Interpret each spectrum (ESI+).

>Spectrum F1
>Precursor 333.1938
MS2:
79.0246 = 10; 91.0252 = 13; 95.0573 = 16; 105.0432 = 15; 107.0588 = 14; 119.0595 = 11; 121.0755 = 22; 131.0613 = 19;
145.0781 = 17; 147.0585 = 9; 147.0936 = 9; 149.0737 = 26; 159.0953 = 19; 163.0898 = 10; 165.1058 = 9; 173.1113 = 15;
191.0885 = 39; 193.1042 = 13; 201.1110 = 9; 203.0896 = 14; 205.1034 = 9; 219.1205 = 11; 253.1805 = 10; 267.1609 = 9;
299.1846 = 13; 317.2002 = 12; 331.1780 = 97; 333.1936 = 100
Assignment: Small ions: 121.0755 C7H9N2+, 119.0595 C7H7N2+. Formula: undetermined. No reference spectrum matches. tR 4.3 min.

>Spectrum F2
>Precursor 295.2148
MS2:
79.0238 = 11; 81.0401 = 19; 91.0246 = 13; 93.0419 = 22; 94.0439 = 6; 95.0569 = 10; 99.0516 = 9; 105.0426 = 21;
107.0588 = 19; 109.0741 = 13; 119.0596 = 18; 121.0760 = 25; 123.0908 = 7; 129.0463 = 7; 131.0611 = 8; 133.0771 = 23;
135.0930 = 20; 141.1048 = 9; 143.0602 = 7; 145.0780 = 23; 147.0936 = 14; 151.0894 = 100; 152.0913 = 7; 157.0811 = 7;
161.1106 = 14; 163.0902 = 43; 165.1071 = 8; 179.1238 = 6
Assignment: Small ions: 143.0602 C9H7N2+, 123.0908 C7H11N2+, 121.0760 C7H9N2+, 119.0596 C7H7N2+. Formula: undetermined. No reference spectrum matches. tR 4.5 min.

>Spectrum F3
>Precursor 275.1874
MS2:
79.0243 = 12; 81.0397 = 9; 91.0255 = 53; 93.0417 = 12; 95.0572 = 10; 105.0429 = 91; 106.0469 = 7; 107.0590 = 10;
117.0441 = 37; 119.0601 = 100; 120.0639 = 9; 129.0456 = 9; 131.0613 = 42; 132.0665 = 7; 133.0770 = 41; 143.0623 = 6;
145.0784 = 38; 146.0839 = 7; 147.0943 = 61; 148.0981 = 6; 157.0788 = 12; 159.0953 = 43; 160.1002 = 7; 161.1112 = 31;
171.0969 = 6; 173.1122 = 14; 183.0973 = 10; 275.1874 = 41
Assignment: Small ions: 119.0601 C7H7N2+, 117.0441 C7H5N2+. Formula: undetermined. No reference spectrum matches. tR 4.7 min.

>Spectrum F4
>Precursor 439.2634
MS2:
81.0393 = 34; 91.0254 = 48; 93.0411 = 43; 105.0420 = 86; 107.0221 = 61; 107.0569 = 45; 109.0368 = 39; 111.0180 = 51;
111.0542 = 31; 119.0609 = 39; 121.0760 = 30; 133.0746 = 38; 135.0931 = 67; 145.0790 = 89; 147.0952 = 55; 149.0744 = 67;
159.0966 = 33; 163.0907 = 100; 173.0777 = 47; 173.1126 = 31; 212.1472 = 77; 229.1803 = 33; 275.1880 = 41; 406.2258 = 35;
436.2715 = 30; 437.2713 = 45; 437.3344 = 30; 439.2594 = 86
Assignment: Small ions: 121.0760 C7H9N2+, 111.0180 C4H3N2O2+. Formula candidates: C23H39N2O4S+ 0.14. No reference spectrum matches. tR 4.1 min.

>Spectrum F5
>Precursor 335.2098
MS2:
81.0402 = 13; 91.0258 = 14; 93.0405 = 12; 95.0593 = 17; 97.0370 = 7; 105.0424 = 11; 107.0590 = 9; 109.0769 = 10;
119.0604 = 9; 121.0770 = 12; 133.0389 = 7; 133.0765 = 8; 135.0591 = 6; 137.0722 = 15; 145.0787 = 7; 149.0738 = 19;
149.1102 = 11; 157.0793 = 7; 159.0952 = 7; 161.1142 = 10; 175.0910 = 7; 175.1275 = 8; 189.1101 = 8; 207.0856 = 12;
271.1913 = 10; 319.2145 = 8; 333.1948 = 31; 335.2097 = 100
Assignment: Small ions: 133.0765 C8H9N2+, 119.0604 C7H7N2+. Formula: undetermined. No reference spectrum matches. tR 4.6 min.

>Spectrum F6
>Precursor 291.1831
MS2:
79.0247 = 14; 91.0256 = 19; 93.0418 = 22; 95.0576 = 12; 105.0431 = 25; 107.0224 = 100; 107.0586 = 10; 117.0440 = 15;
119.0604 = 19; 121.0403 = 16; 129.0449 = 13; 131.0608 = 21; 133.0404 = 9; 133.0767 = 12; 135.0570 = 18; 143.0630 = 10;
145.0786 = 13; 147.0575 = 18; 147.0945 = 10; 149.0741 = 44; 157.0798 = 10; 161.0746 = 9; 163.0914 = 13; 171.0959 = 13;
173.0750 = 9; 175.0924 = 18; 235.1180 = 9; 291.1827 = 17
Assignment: Small ions: 131.0608 C8H7N2+, 129.0449 C8H5N2+, 119.0604 C7H7N2+, 117.0440 C7H5N2+. Formula: undetermined. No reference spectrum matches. tR 4.2 min.

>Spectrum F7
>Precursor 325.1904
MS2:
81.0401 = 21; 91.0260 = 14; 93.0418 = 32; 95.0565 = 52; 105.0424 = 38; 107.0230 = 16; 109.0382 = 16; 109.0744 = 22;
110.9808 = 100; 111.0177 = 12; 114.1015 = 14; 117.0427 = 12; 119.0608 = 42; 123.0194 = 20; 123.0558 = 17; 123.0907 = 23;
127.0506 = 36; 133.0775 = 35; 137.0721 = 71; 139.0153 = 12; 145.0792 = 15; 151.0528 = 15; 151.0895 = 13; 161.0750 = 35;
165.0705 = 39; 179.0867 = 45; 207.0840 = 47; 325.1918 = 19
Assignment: Small ions: 119.0608 C7H7N2+. Formula: undetermined. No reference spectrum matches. tR 4.1 min.

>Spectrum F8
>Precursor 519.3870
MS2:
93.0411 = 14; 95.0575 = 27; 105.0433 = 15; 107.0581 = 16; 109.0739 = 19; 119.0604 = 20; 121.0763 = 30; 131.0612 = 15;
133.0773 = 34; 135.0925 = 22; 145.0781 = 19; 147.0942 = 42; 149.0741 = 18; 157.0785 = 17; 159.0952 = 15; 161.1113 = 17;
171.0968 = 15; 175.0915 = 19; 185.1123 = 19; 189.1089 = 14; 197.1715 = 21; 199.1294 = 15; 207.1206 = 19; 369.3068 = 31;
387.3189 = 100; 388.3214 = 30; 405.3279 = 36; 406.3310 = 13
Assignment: Small ions: 121.0763 C7H9N2+, 119.0604 C7H7N2+. Formula: undetermined. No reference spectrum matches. tR 4.6 min.

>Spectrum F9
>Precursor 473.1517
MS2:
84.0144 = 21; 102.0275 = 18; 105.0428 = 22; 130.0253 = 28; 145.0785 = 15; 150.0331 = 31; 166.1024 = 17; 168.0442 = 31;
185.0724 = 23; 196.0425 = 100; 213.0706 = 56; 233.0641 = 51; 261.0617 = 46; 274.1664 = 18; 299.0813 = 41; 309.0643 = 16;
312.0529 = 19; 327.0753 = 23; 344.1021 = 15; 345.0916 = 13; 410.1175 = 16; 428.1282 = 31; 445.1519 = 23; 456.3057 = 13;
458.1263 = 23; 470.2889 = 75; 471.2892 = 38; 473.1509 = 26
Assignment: Probably not a sample metabolite as such: calcium adduct ion, CaC18H31N3O7S+. tR 4.1 min.

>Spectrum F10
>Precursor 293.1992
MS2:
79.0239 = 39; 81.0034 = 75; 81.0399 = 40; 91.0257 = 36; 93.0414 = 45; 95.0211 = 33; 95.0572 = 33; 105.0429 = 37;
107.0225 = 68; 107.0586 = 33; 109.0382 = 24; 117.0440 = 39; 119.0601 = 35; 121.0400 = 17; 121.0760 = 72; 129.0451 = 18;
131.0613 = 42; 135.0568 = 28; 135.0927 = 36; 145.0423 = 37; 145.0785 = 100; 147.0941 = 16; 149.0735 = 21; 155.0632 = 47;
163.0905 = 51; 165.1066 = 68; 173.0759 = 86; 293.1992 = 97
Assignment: Small ions: 129.0451 C8H5N2+, 121.0760 C7H9N2+, 119.0601 C7H7N2+, 117.0440 C7H5N2+. Formula: undetermined. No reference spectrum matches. tR 4.3 min.

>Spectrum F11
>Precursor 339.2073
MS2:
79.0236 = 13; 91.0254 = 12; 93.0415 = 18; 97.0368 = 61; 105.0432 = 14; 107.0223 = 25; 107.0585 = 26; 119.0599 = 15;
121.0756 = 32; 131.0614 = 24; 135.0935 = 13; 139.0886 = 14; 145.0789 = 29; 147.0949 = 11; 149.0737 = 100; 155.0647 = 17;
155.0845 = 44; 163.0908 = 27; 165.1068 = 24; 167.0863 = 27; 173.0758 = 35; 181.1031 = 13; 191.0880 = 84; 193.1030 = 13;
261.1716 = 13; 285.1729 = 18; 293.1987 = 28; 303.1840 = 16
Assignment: Tentative composition C21H27N2O2+. A better scan would help confirm this. Some main peaks are unassigned, so the spectrum may be mixed. tR 4.3 min.

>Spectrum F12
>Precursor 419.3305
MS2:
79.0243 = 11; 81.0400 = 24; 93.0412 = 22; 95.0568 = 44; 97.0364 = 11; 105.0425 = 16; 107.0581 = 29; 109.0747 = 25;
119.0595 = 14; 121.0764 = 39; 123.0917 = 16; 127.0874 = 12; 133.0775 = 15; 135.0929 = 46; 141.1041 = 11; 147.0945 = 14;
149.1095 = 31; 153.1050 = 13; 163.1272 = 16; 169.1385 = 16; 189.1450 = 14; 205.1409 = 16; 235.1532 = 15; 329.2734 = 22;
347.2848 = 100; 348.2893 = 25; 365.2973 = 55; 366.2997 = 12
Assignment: Losses from the precursor: 3 H2O to 365.2973. Small ions: 127.0874 C6H11N2O+, 123.0917 C7H11N2+, 121.0764 C7H9N2+, 119.0595 C7H7N2+. Formula candidates: C23H48O4P+ 0.19. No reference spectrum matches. tR 4.3 min.

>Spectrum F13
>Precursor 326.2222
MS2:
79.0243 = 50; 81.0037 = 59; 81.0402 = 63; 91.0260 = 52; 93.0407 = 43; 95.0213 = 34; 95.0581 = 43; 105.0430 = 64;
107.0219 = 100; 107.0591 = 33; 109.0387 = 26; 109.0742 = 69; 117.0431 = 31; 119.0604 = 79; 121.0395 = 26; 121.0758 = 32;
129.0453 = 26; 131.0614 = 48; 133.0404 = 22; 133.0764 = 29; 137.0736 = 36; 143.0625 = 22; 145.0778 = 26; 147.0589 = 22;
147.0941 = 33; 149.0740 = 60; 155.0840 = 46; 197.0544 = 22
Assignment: Small ions: 133.0764 C8H9N2+, 121.0758 C7H9N2+, 119.0604 C7H7N2+. Formula: undetermined. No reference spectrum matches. tR 4.4 min.

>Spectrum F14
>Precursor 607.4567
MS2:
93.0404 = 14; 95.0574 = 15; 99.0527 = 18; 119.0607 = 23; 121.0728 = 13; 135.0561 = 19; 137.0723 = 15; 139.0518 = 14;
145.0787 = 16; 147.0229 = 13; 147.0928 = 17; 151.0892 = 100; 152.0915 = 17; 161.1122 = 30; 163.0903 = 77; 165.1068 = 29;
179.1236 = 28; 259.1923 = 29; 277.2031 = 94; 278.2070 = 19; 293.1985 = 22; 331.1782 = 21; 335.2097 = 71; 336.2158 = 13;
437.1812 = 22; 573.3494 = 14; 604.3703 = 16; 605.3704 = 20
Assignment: Small ions: 119.0607 C7H7N2+. Formula: undetermined. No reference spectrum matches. tR 4.5 min.

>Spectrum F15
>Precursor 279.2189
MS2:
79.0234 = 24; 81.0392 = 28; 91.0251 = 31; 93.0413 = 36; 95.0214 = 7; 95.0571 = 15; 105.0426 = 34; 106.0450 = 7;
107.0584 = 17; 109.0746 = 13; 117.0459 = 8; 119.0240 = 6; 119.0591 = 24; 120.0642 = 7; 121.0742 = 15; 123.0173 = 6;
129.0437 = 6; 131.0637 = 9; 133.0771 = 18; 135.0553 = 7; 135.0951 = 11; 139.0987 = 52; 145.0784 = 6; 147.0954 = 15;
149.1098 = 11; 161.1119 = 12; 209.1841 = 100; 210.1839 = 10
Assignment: Formula: undetermined. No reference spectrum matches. tR 4.6 min.

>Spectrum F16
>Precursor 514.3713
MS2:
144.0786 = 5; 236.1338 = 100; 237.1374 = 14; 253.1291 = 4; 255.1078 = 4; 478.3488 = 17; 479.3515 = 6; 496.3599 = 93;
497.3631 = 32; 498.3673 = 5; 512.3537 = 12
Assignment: Losses from the precursor: H2O to 496.3599, 2 H2O to 478.3488. Formula: undetermined. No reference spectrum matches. tR 4.4 min.

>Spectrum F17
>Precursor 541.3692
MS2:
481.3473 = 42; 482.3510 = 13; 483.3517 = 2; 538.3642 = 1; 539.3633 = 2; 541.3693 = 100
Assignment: Tentative composition C32H54NaO3S+. Likely class: Steroids and steroid derivatives. tR 4.6 min.
Annotated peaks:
481.3473 = C30H50NaOS+ (loss of C2H4O2)

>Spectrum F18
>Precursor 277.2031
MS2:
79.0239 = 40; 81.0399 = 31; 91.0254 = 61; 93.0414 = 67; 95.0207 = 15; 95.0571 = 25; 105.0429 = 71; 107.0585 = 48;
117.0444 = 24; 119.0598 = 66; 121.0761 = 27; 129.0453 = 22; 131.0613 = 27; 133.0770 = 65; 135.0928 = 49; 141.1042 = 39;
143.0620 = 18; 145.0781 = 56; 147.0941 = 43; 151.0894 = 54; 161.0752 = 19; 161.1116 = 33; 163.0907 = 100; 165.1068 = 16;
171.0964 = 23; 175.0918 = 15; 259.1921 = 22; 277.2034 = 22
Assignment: Losses from the precursor: H2O to 259.1921. Small ions: 121.0761 C7H9N2+, 119.0598 C7H7N2+, 117.0444 C7H5N2+. Formula: undetermined. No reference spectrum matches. tR 4.5 min.

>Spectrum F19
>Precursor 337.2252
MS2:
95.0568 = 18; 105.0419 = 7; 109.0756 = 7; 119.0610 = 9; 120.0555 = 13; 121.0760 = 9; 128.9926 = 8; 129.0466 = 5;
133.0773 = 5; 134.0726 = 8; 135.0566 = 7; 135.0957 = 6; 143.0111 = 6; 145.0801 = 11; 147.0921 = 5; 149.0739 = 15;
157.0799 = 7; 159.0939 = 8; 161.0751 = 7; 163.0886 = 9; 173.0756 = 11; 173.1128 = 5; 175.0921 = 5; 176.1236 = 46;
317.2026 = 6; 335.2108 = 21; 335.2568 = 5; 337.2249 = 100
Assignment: Small ions: 147.0921 C9H11N2+, 121.0760 C7H9N2+, 120.0555 C6H6N3+, 109.0756 C6H9N2+. Formula: undetermined. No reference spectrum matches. tR 4.6 min.

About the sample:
Source: Craterellus tubaeformis
Mass spectrometer: impact HD
Extract: methanol
Material: mushroom fruiting body tissue
Setting: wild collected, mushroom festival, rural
Study: Mount Pisgah Mushrooms 2019 Samples
Accession: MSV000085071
